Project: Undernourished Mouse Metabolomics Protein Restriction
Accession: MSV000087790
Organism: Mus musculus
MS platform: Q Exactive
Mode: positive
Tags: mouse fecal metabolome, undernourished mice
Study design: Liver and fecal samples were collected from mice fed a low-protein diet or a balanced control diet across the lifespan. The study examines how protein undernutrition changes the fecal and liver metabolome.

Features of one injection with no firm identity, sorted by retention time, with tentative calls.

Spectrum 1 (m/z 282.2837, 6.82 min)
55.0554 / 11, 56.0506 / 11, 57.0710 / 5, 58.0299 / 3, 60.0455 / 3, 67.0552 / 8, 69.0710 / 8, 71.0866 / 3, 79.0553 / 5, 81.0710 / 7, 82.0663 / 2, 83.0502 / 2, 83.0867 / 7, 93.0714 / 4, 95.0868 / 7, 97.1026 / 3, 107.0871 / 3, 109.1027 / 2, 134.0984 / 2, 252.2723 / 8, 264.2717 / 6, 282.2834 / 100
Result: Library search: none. Formula: undetermined. Precursor loses H2O to 264.2717, CH2O to 252.2723. Fragments with one fitting formula: 67.0552 C5H7+.

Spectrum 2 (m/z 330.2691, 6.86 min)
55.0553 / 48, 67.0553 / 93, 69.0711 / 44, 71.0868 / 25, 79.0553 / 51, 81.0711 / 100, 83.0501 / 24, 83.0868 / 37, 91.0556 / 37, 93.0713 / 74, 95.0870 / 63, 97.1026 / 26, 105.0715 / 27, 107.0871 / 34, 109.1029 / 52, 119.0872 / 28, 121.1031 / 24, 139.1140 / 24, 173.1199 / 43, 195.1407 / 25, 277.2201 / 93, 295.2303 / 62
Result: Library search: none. Formula: undetermined. Precursor loses H2O + NH3 to 295.2303. Fragments with one fitting formula: 83.0501 C5H7O+.

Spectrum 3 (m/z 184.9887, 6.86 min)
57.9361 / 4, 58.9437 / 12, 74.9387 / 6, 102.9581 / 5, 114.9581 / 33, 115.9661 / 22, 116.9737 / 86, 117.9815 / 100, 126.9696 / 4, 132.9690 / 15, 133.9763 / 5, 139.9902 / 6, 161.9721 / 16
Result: Reads as inorganic or metal-containing ion. Estimated probability 0.80.

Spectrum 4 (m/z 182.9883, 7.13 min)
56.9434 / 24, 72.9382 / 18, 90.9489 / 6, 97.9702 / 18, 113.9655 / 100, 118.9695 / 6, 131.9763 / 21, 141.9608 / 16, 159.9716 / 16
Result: Reads as inorganic or metal-containing ion. Estimated probability 0.80.

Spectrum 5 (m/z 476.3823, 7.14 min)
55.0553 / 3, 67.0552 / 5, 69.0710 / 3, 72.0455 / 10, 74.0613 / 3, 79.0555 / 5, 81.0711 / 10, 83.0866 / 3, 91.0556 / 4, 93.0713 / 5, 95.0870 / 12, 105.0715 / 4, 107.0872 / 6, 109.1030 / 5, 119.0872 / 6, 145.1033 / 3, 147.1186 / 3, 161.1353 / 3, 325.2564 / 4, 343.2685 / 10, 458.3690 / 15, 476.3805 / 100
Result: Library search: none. Formula: undetermined. Precursor loses H2O to 458.3690. Fragments with one fitting formula: 67.0552 C5H7+.

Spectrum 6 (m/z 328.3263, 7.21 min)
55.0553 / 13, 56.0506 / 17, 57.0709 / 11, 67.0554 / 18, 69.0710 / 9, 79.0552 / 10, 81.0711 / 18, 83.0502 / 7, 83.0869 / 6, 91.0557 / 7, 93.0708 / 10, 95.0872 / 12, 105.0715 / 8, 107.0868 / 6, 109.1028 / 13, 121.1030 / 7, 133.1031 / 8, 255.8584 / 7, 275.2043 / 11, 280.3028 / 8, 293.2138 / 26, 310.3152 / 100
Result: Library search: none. Formula: undetermined. Precursor loses H2O to 310.3152. Fragments with one fitting formula: 93.0708 C7H9+, 79.0552 C6H7+.

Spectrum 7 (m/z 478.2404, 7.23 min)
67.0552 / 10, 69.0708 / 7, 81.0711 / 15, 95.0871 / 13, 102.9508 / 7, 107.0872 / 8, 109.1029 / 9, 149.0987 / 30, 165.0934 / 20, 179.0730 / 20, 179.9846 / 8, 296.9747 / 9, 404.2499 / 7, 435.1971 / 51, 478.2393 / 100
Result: Tentative composition C20H36N3O10+. The call may need more than this one scan.

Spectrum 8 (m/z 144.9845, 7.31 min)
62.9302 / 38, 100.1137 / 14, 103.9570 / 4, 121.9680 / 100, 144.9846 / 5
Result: Reads as inorganic or metal-containing ion. Estimated probability 0.80.
